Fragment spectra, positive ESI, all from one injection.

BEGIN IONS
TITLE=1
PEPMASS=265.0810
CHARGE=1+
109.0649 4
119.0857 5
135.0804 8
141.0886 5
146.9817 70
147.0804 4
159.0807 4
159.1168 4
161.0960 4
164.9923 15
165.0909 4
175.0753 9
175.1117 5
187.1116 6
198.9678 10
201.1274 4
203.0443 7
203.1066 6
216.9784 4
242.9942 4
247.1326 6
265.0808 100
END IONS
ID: Ion C8H19NaO6P+, likely [M+Na]+ of C8H19O6P; structure open. This scan alone may not settle the call. RT = 1.6 min.
Structure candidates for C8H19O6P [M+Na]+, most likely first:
  2-butoxyethyl 2-hydroxyethyl hydrogen phosphate, CCCCOCCOP(=O)(O)OCCO, p=0.34
  not listed, p=0.66
Peak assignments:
  109.0649 = C7H9O+
  141.0886 = C6H14NaO2+
  146.9817 = C2H5NaO4P+
  164.9923 = C2H7NaO5P+
  203.0443 = C6H13NaO4P+
  265.0808 = C8H19NaO6P+ (precursor)

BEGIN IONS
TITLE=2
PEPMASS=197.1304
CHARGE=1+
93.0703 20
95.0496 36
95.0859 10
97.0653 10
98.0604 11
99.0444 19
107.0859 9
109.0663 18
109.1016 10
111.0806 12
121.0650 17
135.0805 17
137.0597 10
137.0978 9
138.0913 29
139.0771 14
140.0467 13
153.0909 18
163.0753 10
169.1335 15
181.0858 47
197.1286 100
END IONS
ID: Best ion formula, uncertain: C10H17N2O2+. RT = 1.6 min.
Peak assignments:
  93.0703 = C7H9+
  95.0496 = C6H7O+
  95.0859 = C7H11+
  97.0653 = C6H9O+
  98.0604 = C5H8NO+
  99.0444 = C5H7O2+
  107.0859 = C8H11+
  109.1016 = C8H13+
  111.0806 = C7H11O+
  121.0650 = C8H9O+
  137.0597 = C8H9O2+
  138.0913 = C8H12NO+
  153.0909 = C9H13O2+
  169.1335 = C9H17N2O+
  197.1286 = C10H17N2O2+ (precursor)

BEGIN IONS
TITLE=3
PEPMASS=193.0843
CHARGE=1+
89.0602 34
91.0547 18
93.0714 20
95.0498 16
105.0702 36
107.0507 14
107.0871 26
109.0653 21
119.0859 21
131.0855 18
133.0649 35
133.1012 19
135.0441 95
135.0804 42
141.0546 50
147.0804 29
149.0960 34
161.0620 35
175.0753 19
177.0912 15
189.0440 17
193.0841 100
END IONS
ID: Best ion formula, uncertain: C9H14NaO3+. This spectrum alone may not be enough to confirm it. RT = 1.6 min

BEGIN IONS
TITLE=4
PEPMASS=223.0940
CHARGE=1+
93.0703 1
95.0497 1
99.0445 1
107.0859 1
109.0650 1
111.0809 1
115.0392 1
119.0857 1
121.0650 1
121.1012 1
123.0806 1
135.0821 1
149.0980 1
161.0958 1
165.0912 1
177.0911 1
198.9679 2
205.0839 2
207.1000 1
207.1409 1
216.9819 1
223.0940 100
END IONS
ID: Ion C10H16NaO4+, likely [M+Na]+ of C10H16O4; structure open. RT = 1.6 min.
Peak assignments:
  93.0703 = C7H9+
  95.0497 = C6H7O+
  99.0445 = C5H7O2+
  107.0859 = C8H11+
  109.0650 = C7H9O+
  111.0809 = C7H11O+
  115.0392 = C5H7O3+
  119.0857 = C9H11+
  121.0650 = C8H9O+
  121.1012 = C9H13+
  165.0912 = C10H13O2+
  205.0839 = C10H14NaO3+
  223.0940 = C10H16NaO4+ (precursor)

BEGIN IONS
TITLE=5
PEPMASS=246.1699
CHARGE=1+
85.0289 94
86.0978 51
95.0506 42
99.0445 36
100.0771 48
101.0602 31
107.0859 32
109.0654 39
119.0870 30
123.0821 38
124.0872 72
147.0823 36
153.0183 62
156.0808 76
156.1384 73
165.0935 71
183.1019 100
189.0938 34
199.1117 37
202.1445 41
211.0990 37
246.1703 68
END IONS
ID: Ion formula C12H24NO4+; adduct and structure open. RT = 1.6 min

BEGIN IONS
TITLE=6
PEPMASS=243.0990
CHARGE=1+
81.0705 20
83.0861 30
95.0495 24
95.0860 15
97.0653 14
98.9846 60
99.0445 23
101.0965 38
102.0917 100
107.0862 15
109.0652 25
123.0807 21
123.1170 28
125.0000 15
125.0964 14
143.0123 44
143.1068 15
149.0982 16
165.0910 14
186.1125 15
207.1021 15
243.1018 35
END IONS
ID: Ion formula C8H20O6P+; adduct and structure open. Likely class: Organic phosphoric acids and derivatives. This scan alone may not settle the call. RT = 1.7 min.
Peak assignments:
  81.0705 = C6H9+
  83.0861 = C6H11+
  95.0495 = C6H7O+
  95.0860 = C7H11+
  97.0653 = C6H9O+
  98.9846 = H4O4P+
  99.0445 = C5H7O2+
  101.0965 = C6H13O+
  107.0862 = C8H11+
  109.0652 = C7H9O+
  125.0000 = C2H6O4P+
  143.1068 = C8H15O2+
  243.1018 = C8H20O6P+ (precursor)

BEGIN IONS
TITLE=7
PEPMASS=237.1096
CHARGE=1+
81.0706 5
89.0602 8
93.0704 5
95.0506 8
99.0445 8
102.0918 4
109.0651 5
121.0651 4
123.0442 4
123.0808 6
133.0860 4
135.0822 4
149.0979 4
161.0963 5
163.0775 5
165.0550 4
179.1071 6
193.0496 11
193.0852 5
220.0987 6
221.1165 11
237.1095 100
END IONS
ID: Best ion formula, uncertain: C11H18NaO4+. This scan alone may not settle the call. RT = 1.7 min

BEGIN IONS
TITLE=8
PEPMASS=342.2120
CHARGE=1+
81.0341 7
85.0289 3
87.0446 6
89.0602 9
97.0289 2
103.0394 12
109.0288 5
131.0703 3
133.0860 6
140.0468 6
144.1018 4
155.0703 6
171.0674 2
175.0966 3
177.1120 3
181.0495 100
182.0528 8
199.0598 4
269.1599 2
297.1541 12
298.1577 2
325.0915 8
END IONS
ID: Best ion formula, uncertain: C14H32NO8+. RT = 1.7 min.
Peak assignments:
  81.0341 = C5H5O+
  87.0446 = C4H7O2+
  89.0602 = C4H9O2+
  103.0394 = C4H7O3+
  109.0288 = C6H5O2+
  133.0860 = C6H13O3+
  155.0703 = C8H11O3+
  181.0495 = C9H9O4+
  297.1541 = C12H25O8+

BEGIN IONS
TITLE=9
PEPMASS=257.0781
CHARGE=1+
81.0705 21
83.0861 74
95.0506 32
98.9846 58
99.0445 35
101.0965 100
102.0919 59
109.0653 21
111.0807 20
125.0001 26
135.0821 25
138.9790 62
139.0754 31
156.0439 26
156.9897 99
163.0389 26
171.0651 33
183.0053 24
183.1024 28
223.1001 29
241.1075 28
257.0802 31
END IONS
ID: Fragments with one fitting formula: 111.0807 C7H11O+, 109.0653 C7H9O+, 101.0965 C6H13O+, 99.0445 C5H7O2+, 83.0861 C6H11+, 81.0705 C6H9+. RT = 1.7 min

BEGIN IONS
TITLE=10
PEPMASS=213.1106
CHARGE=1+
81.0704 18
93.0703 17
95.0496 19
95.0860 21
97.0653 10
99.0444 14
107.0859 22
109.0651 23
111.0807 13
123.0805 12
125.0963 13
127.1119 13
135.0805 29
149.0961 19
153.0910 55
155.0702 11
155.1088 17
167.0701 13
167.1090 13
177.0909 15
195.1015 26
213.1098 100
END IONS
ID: Precursor loses C2H6O to 167.0701. Fragments with one fitting formula: 155.0702 C8H11O3+, 149.0961 C10H13O+, 127.1119 C8H15O+, 111.0807 C7H11O+, 109.0651 C7H9O+, 107.0859 C8H11+, 99.0444 C5H7O2+, 97.0653 C6H9O+, 95.0860 C7H11+, 95.0496 C6H7O+, 93.0703 C7H9+. RT = 1.7 min

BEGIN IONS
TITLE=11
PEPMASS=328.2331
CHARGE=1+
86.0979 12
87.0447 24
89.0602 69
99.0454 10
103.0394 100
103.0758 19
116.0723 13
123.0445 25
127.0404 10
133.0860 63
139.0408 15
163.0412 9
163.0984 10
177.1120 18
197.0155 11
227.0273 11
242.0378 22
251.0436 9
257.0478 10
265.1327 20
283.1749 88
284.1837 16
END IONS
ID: Ion C14H34NO7+, likely [M+NH4]+ of C14H30O7; structure open. Likely class: Organooxygen compounds. RT = 1.7 min.
Structure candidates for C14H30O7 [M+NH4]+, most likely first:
  CCOCCOCCOCCOCCOCCOCCO, p=0.38
  CCC(O)COCCOCCOCCOCCOCCO, p=0.04
  not listed, p=0.58
Peak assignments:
  87.0447 = C4H7O2+
  89.0602 = C4H9O2+
  103.0394 = C4H7O3+
  103.0758 = C5H11O2+
  123.0445 = C7H7O2+
  133.0860 = C6H13O3+
  163.0984 = C10H13NO+•
  177.1120 = C8H17O4+
  283.1749 = C12H27O7+

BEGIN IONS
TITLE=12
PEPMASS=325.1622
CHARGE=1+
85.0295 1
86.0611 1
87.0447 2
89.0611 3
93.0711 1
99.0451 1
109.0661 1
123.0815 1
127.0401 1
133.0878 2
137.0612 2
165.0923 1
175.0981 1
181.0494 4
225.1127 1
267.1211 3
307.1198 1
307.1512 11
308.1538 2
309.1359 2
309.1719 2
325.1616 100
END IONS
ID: Best ion formula, uncertain: C15H26NaO6+. RT = 1.7 min

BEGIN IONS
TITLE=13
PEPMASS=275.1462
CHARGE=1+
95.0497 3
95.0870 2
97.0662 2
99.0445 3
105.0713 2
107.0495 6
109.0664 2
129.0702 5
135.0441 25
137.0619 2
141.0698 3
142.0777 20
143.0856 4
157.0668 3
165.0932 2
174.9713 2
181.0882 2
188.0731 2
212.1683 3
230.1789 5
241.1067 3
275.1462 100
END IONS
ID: Ion formula C11H24NaO6+; adduct and structure open. This ion alone may not settle the call. RT = 1.7 min

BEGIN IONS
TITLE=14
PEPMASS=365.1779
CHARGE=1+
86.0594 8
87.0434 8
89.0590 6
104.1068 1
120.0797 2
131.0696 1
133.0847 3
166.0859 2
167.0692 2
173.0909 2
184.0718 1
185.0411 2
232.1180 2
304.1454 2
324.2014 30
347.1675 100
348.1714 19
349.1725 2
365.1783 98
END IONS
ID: Precursor loses H2O to 347.1675. Fragments with one fitting formula: 89.0590 C4H9O2+, 86.0594 C4H8NO+. RT = 1.7 min

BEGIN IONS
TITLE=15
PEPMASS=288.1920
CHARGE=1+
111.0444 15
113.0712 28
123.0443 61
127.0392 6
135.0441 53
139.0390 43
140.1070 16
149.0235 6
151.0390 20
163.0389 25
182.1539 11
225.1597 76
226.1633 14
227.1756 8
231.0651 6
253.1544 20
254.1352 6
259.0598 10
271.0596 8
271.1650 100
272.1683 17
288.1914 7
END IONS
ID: Ion C13H26N3O4+, likely [M+H]+ of C13H25N3O4; structure open. RT = 1.7 min.
Structure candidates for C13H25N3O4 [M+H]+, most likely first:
  Citrulline-C7:0, CCCCCCC(=O)NC(CCCNC(N)=O)C(=O)O (in silico), p=0.10
  not listed, p=0.90
Peak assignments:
  111.0444 = C6H7O2+
  113.0712 = C5H9N2O+
  123.0443 = C7H7O2+
  127.0392 = C6H7O3+
  135.0441 = C8H7O2+
  139.0390 = C7H7O3+
  140.1070 = C8H14NO+
  149.0235 = C8H5O3+
  151.0390 = C8H7O3+
  182.1539 = C11H20NO+
  225.1597 = C12H21N2O2+
  227.1756 = C12H23N2O2+
  253.1544 = C13H21N2O3+
  271.1650 = C13H23N2O4+
  288.1914 = C13H26N3O4+ (precursor)

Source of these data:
Listed for the study as a whole: Homo sapiens, environmental samples
Instrument: Orbitrap (Q-Exactive)
Preparation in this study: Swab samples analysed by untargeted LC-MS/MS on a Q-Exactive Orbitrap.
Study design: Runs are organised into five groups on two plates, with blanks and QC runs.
Material: swab
